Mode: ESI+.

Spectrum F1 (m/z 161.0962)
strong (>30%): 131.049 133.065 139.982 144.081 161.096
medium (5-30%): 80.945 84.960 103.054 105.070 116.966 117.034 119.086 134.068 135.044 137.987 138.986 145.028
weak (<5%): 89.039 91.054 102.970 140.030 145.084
Ion C11H13O+, likely [M+H]+ of C11H12O; structure open. RT = 141 s

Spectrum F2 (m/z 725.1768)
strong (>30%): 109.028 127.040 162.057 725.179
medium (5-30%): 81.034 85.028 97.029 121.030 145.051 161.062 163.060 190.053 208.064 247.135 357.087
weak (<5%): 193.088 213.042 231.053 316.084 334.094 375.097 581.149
Small ions: 97.029 C5H5O2+, 85.028 C4H5O2+, 81.034 C5H5O+. No confident formula. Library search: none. RT = 139 s

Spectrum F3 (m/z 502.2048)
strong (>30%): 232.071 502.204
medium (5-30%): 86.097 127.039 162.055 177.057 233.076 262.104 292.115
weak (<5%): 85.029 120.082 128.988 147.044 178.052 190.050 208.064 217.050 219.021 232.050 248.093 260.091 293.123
Ion C24H33NNaO9+, likely [M+Na]+ of C24H33NO9; structure open. RT = 142 s.
Fragment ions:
  m/z 85.029 C4H5O2+
  m/z 86.097 C5H12N+
  m/z 127.039 C6H7O3+
  m/z 147.044 C9H7O2+
  m/z 162.055 C9H8NO2+
  m/z 190.050 C10H8NO3+
  m/z 232.071 C11H13NaO4+•
  m/z 248.093 C13H14NO4+
  m/z 262.104 C12H17NNaO4+
  m/z 292.115 C13H19NNaO5+
  m/z 502.204 C24H33NNaO9+ precursor
Possible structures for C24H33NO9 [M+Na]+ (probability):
  COc1cc(C(NCCO)C(CO)Oc2c(OC)cc(C=CCO)cc2OC)cc(OC)c1O (in silico) (0.20)
  none of these (0.80)

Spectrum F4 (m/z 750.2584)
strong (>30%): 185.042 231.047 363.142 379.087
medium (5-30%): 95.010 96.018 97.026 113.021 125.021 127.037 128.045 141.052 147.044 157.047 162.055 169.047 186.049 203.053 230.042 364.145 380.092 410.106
Small ions: 96.018 C3H2N3O+. Ranked ion formulas (unconfirmed): C33H45NNaO17+ (score 0.18, explains 100%). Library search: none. RT = 142 s

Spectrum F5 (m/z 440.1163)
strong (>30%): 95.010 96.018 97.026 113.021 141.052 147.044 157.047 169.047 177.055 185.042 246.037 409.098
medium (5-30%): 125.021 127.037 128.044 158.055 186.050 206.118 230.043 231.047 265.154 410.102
Ion C17H23NNaO11+, likely [M+Na]+ of C17H23NO11; structure open. RT = 142 s.
Fragment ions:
  m/z 95.010 C3H4NaO2+
  m/z 97.026 C3H6NaO2+
  m/z 113.021 C3H6NaO3+
  m/z 125.021 C4H6NaO3+
  m/z 127.037 C4H8NaO3+
  m/z 141.052 C5H10NaO3+
  m/z 147.044 C9H7O2+
  m/z 157.047 C5H10NaO4+
  m/z 169.047 C6H10NaO4+
  m/z 177.055 C10H9O3+
  m/z 185.042 C6H10NaO5+
  m/z 206.118 C12H16NO2+
  m/z 230.043 C10H9NNaO4+
  m/z 231.047 C7H12NaO7+
  m/z 246.037 C10H9NNaO5+
  m/z 409.098 C16H20NNaO10+•
Possible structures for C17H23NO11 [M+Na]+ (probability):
  HDM2BOA-glucoside, COc1ccc2c(c1OC)OC(OC1OC(CO)C(O)C(O)C1O)C(=O)N2OC (0.44)
  none of these (0.56)

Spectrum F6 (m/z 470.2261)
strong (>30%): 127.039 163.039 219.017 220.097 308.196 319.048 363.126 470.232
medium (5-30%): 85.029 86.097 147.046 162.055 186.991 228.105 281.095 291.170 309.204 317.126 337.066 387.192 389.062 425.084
Tentatively Di-caffeoyl-spermidine, O=C(C=Cc1ccc(O)c(O)c1)NCCCCNCCCNC(=O)C=Cc1ccc(O)c(O)c1 or a related isomer (C25H31N3O6, [M+H]+). This scan alone may not settle the call. RT = 134 s.
Fragment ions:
  m/z 85.029 C4H5O2+
  m/z 86.097 C5H12N+
  m/z 127.039 C6H7O3+
  m/z 162.055 C9H8NO2+
  m/z 163.039 C9H7O3+
  m/z 220.097 C12H14NO3+
  m/z 291.170 C16H23N2O3+
  m/z 308.196 C16H26N3O3+
  m/z 317.126 C17H19NO5+•
  m/z 387.192 C21H27N2O5+ loss of C4H5NO
  m/z 470.232 C25H32N3O6+ precursor
Possible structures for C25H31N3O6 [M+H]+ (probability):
  Di-caffeoyl-spermidine, O=C(C=Cc1ccc(O)c(O)c1)NCCCCNCCCNC(=O)C=Cc1ccc(O)c(O)c1 (0.14)
  NCCCCN(CCCNC(=O)C=Cc1ccc(O)c(O)c1)C(=O)C=Cc1ccc(O)c(O)c1 (0.06)
  none of these (0.80)

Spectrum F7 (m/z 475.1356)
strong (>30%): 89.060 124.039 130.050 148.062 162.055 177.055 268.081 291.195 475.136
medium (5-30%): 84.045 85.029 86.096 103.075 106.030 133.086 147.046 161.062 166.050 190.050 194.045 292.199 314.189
Small ions: 130.050 C5H8NO3+, 89.060 C4H9O2+, 86.096 C5H12N+, 85.029 C4H5O2+, 84.045 C4H6NO+. Often a marker: 89.060 (polyethylene glycol unit), 86.096 (leucine or isoleucine immonium), 84.045 (glutamate or glutamine fragment); isomers are possible. No confident formula. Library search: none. RT = 136 s

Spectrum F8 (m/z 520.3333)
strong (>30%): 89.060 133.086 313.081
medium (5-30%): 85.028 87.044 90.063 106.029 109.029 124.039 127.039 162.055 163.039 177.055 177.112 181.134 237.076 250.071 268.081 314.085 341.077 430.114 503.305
Likely undecaethylene glycol, OCCOCCOCCOCCOCCOCCOCCOCCOCCOCCOCCO (C22H46O12, [M+NH4]+). Class: Organooxygen compounds. This scan alone may not settle the call. RT = 139 s.
Fragment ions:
  m/z 85.028 C4H5O2+
  m/z 87.044 C4H7O2+
  m/z 89.060 C4H9O2+ (*CCOCCO)
  m/z 109.029 C6H5O2+
  m/z 127.039 C6H7O3+
  m/z 133.086 C6H13O3+ (*CCOCCOCCO)
  m/z 162.055 C9H8NO2+
  m/z 163.039 C9H7O3+
  m/z 177.055 C10H9O3+
  m/z 177.112 C8H17O4+ (*CCOCCOCCOCCO)
  m/z 237.076 C12H13O5+
  m/z 503.305 C22H47O12+ loss of NH3
Possible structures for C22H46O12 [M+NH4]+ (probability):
  undecaethylene glycol, OCCOCCOCCOCCOCCOCCOCCOCCOCCOCCOCCO (0.70)
  none of these (0.30)

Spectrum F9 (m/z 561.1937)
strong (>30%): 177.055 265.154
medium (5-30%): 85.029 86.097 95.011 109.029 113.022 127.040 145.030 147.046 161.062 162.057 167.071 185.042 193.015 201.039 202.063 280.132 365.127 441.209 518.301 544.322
Small ions: 109.029 C6H5O2+, 86.097 C5H12N+, 85.029 C4H5O2+. No confident formula. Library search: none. RT = 136 s

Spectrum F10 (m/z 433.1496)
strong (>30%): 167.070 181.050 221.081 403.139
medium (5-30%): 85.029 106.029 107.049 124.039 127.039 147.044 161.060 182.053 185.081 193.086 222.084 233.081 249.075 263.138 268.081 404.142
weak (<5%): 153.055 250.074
Ion C22H25O9+, likely [M+H]+ of C22H24O9; structure open. RT = 137 s.
Fragment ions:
  m/z 85.029 C4H5O2+
  m/z 107.049 C7H7O+
  m/z 127.039 C6H7O3+
  m/z 147.044 C9H7O2+
  m/z 153.055 C8H9O3+
  m/z 161.060 C10H9O2+
  m/z 167.070 C9H11O3+
  m/z 181.050 C9H9O4+
  m/z 185.081 C9H13O4+
  m/z 193.086 C11H13O3+
  m/z 221.081 C12H13O4+
  m/z 233.081 C13H13O4+
  m/z 249.075 C13H13O5+
  m/z 403.139 C21H23O8+ loss of CH2O
Possible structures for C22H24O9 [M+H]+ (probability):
  C=C(C(=O)c1cc(OC)c(O)c(OC)c1)C(CO)C(=O)c1cc(OC)c(O)c(OC)c1 (0.18)
  COc1cc(C2OC(=O)C3C(c4cc(OC)c(O)c(OC)c4)OCC23)cc(OC)c1O (in silico) (0.09)
  none of these (0.73)

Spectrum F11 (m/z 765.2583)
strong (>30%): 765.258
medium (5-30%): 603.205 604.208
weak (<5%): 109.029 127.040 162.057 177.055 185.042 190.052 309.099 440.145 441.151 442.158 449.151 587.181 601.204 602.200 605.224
Tentatively Eleutheroside E, COc1cc(C2OCC3C(c4cc(OC)c(OC5OC(CO)C(O)C(O)C5O)c(OC)c4)OCC23)cc(OC)c1OC1OC(CO)C(O)C(O)C1O or a related isomer (C34H46O18, [M+Na]+). Class: Lignan glycosides. RT = 137 s.
Fragment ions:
  m/z 177.055 C10H9O3+
  m/z 185.042 C6H10NaO5+
  m/z 309.099 C15H17O7+
  m/z 441.151 C22H26NaO8+
  m/z 449.151 C15H29O15+
  m/z 603.205 C28H36NaO13+
  m/z 765.258 C34H46NaO18+ precursor
Possible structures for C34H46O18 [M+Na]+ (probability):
  Eleutheroside E, COc1cc(C2OCC3C(c4cc(OC)c(OC5OC(CO)C(O)C(O)C5O)c(OC)c4)OCC23)cc(OC)c1OC1OC(CO)C(O)C(O)C1O (0.58)
  COc1cc2c(c(OC)c1OC1OC(CO)C(O)C(O)C1O)C1c3c(cc(OC)c(OC4OC(CO)C(O)C(O)C4O)c3OC)OCC(C2)C1CO (in silico) (0.04)
  none of these (0.38)

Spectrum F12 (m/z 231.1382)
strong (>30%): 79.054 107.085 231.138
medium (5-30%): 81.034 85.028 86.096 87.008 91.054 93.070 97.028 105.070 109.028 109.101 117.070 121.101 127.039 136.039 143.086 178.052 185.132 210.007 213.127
Precursor loses H2O to 213.127, CH2O2 to 185.132. Small ions: 143.086 C11H11+, 121.101 C9H13+, 117.070 C9H9+, 109.101 C8H13+, 107.085 C8H11+, 105.070 C8H9+, 93.070 C7H9+, 91.054 C7H7+, 86.096 C5H12N+, 85.028 C4H5O2+, 79.054 C6H7+. Often a marker: 91.054 (benzyl or tropylium); isomers are possible. No confident formula. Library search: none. RT = 139 s

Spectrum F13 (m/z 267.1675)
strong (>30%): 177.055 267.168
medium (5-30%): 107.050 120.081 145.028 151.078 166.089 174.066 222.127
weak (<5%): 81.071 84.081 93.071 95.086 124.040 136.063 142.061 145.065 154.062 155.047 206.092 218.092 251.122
Small ions: 95.086 C7H11+, 84.081 C5H10N+, 81.071 C6H9+. No confident formula. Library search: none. RT = 136 s

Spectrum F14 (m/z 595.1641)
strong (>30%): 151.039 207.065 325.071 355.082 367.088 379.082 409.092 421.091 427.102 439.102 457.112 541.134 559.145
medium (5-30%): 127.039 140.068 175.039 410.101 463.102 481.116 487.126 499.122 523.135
Composition C27H31O15+; not identified further. RT = 139 s.
Fragment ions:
  m/z 127.039 C6H7O3+
  m/z 151.039 C8H7O3+
  m/z 175.039 C10H7O3+
  m/z 207.065 C11H11O4+
  m/z 325.071 C18H13O6+
  m/z 355.082 C19H15O7+
  m/z 367.088 C13H19O12+
  m/z 410.101 C22H18O8+•
  m/z 427.102 C22H19O9+
  m/z 457.112 C23H21O10+
  m/z 463.102 C25H19O9+
  m/z 487.126 C24H23O11+
  m/z 499.122 C25H23O11+ loss of C2H8O4
  m/z 541.134 C27H25O12+ loss of 3 H2O
  m/z 559.145 C27H27O13+ loss of 2 H2O

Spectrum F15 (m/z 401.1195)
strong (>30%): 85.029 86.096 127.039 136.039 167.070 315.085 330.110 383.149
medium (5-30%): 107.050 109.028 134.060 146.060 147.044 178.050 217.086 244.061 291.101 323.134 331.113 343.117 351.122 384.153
Composition C16H21N2O10+; not identified further. This scan alone may not settle the call. RT = 142 s

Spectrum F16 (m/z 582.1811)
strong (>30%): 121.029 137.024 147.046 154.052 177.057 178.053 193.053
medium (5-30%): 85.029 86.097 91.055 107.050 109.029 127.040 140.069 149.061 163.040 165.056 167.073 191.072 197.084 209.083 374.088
Tentative composition C26H32NO14+. RT = 137 s.
Fragment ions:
  m/z 85.029 C4H5O2+
  m/z 91.055 C7H7+
  m/z 107.050 C7H7O+
  m/z 109.029 C6H5O2+
  m/z 121.029 C7H5O2+
  m/z 137.024 C7H5O3+
  m/z 165.056 C12H7N+•
  m/z 167.073 C12H9N+•
  m/z 177.057 C13H7N+•
  m/z 193.053 C13H7NO+•
  m/z 209.083 C14H11NO+•
  m/z 374.088 C18H16NO8+

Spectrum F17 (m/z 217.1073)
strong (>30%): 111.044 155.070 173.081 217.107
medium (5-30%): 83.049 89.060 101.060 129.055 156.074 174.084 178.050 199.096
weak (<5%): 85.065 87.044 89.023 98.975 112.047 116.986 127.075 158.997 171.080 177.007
[M+H]+ of C10H16O5; best candidate, uncertain: Lactone G (AA-DEG), O=C1CCCCC(=O)OCCOCCO1. RT = 140 s.
Fragment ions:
  m/z 83.049 C5H7O+
  m/z 89.060 C4H9O2+
  m/z 101.060 C5H9O2+
  m/z 111.044 C6H7O2+
  m/z 129.055 C6H9O3+ loss of C4H8O2
  m/z 155.070 C8H11O3+ loss of C2H6O2
  m/z 173.081 C8H13O4+ loss of C2H4O
  m/z 199.096 C10H15O4+ loss of H2O
  m/z 217.107 C10H17O5+ precursor
Possible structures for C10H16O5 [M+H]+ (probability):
  Lactone G (AA-DEG), O=C1CCCCC(=O)OCCOCCO1 (0.62)
  none of these (0.38)

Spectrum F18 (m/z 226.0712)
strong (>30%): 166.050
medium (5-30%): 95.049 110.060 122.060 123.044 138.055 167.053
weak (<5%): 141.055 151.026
[M+H]+ of C10H11NO5; best candidate, uncertain: HDMBOA, COc1ccc2c(c1)OC(O)C(=O)N2OC. RT = 143 s.
Fragment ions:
  m/z 95.049 C6H7O+
  m/z 110.060 C6H8NO+
  m/z 122.060 C7H8NO+
  m/z 123.044 C7H7O2+
  m/z 138.055 C7H8NO2+ loss of C3H4O3
  m/z 166.050 C8H8NO3+ loss of C2H4O2
Possible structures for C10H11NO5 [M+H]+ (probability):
  HDMBOA, COc1ccc2c(c1)OC(O)C(=O)N2OC (0.66)
  4-hydroxy-2,7-dimethoxy-1,4-benzoxazin-3-one, COc1ccc2c(c1)OC(OC)C(=O)N2O (0.04)
  COC(=O)C(=O)Nc1cc(OC)ccc1O (in silico) (0.03)
  none of these (0.27)

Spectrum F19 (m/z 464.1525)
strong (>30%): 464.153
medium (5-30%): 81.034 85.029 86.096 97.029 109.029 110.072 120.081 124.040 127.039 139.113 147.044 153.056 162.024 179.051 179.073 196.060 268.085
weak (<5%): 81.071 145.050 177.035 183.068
Small ions: 139.113 C9H15O+, 124.040 C6H6NO2+, 120.081 C8H10N+, 109.029 C6H5O2+, 97.029 C5H5O2+, 86.096 C5H12N+, 85.029 C4H5O2+, 81.071 C6H9+, 81.034 C5H5O+. Often a marker: 120.081 (phenylalanine immonium), 86.096 (leucine or isoleucine immonium); isomers are possible. No confident formula. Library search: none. RT = 140 s

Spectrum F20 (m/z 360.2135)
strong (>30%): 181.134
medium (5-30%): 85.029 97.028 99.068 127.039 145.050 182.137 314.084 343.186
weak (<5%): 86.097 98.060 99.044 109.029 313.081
Tentative composition C16H30N3O6+. RT = 138 s.
Fragment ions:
  m/z 85.029 C4H5O2+
  m/z 97.028 C5H5O2+
  m/z 127.039 C6H7O3+
  m/z 145.050 C6H9O4+
  m/z 181.134 C10H17N2O+
  m/z 343.186 C16H27N2O6+ loss of NH3

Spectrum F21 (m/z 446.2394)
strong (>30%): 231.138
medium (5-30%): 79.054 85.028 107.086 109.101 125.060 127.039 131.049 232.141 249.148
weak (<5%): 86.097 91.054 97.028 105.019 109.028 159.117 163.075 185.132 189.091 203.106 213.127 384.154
Ion C21H36NO9+, likely [M+NH4]+ of C21H32O9; structure open. RT = 140 s.
Fragment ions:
  m/z 79.054 C6H7+
  m/z 85.028 C4H5O2+
  m/z 107.086 C8H11+
  m/z 109.101 C8H13+
  m/z 125.060 C7H9O2+
  m/z 127.039 C6H7O3+
  m/z 131.049 C9H7O+
  m/z 185.132 C14H17+
  m/z 231.138 C15H19O2+
  m/z 249.148 C15H21O3+

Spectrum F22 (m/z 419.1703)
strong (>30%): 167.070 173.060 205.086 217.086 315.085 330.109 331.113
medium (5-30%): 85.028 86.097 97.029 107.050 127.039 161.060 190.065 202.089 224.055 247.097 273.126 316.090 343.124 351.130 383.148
Tentatively syringaresinol, COc1cc(C2OCC3C(c4cc(OC)c(O)c(OC)c4)OCC23)cc(OC)c1O or a related isomer (C22H26O8, [M+H]+). RT = 137 s.
Fragment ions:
  m/z 85.028 C4H5O2+
  m/z 97.029 C5H5O2+
  m/z 107.050 C7H7O+
  m/z 127.039 C6H7O3+
  m/z 161.060 C10H9O2+
  m/z 167.070 C9H11O3+
  m/z 173.060 C11H9O2+
  m/z 205.086 C12H13O3+
  m/z 217.086 C13H13O3+
  m/z 247.097 C14H15O4+
  m/z 273.126 C20H17O+
  m/z 315.085 C17H15O6+
  m/z 330.109 C18H18O6+•
  m/z 383.148 C22H23O6+ loss of 2 H2O
Possible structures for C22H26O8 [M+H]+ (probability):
  syringaresinol, COc1cc(C2OCC3C(c4cc(OC)c(O)c(OC)c4)OCC23)cc(OC)c1O (0.25)
  none of these (0.75)

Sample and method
Source: Zea mays with Bacillus subtilis
MS platform: Q-Exactive
Preparation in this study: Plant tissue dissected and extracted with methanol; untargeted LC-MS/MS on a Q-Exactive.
Material: corn plant tissue
Treatment: Bacillus subtilis inoculation
Extract: methanol
Dataset: Corn-Bacillus Interaction V
Tags: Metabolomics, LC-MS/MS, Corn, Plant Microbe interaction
